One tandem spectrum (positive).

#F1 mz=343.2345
129.1025 999 C6H13N2O+
163.0755 310 C10H11O2+
105.0337 182 C7H5O+
72.0811 170 C4H10N+
86.0966 140 C5H12N+
196.1087 88 C9H14N3O2+
70.0654 84 C4H8N+
230.1500 73 C10H20N3O3+
187.1445 66 C9H19N2O2+
142.1232 37
264.1708 35
130.1060 34
127.0869 33
212.1398 22
152.1075 22
164.0791 20
Assignment: Tentative composition C16H31N4O4+. This ion alone may not settle the call. Eluted at 2.0 min.

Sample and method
Sample origin: Homo sapiens
Acquired on: Q Exactive
Study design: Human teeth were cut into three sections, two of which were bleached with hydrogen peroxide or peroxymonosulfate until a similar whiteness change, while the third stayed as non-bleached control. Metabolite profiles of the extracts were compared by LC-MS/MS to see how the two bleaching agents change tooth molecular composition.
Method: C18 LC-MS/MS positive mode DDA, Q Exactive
Treatment: no bleaching (control)
Material: tooth crown (enamel and dentin)
Study: phase 3 300 human teeth samples
